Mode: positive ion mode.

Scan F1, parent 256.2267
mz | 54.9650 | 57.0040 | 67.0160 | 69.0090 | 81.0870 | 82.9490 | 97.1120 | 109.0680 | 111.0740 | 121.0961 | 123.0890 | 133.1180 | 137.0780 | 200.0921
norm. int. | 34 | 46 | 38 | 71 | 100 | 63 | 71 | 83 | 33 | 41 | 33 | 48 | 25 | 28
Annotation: Best ion formula, uncertain: C15H30NO2+. This scan alone may not settle the call. Some main peaks are unassigned, so the spectrum may be mixed. Observed at 12.3 min.

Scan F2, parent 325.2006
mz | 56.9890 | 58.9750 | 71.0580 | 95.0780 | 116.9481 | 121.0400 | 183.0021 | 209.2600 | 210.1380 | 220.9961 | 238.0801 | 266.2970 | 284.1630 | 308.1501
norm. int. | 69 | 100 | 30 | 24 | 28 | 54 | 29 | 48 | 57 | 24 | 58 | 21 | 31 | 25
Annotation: Best ion formula, uncertain: C18H29O5+. This scan alone may not settle the call. Some main peaks are unassigned, so the spectrum may be mixed. Observed at 12.3 min.

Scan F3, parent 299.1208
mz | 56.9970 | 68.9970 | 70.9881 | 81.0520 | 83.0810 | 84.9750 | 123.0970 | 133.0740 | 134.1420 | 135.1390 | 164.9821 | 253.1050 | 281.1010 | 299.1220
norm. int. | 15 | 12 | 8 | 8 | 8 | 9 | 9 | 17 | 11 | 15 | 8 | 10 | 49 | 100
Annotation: No confident match or formula. Observed at 12.4 min.

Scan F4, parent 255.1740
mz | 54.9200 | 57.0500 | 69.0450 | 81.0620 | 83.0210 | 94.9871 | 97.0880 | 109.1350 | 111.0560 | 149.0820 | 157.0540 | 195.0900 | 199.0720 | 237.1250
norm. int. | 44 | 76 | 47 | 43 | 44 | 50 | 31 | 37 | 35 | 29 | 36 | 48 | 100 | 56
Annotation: Not annotated. Observed at 12.4 min.

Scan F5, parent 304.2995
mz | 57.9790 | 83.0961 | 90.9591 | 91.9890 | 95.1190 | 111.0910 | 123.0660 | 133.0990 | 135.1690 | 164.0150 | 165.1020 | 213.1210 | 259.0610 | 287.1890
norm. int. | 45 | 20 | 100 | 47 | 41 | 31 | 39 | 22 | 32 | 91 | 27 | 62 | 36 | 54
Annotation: Not annotated. Observed at 12.4 min.

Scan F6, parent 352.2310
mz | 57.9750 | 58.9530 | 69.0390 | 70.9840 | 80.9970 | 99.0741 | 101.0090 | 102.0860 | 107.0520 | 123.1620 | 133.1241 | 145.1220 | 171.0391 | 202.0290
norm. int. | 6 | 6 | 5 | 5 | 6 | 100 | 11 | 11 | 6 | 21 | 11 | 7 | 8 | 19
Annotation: No confident match or formula. Observed at 12.4 min.

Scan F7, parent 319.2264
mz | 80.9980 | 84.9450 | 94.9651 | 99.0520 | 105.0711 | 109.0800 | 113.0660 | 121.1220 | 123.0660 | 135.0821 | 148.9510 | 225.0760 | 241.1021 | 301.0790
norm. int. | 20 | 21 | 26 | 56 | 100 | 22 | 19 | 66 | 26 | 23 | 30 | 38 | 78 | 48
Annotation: Best ion formula, uncertain: C20H31O3+. This scan alone may not settle the call. Some main peaks are unassigned, so the spectrum may be mixed. Observed at 12.4 min.

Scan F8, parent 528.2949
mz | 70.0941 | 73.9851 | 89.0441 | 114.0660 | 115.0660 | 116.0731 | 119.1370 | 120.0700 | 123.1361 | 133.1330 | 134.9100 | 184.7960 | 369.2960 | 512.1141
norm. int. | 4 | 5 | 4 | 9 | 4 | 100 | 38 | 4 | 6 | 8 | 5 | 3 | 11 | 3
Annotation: Unknown. Observed at 12.4 min.

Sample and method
Source: Homo sapiens
Instrument: Orbitrap Eclipse
Run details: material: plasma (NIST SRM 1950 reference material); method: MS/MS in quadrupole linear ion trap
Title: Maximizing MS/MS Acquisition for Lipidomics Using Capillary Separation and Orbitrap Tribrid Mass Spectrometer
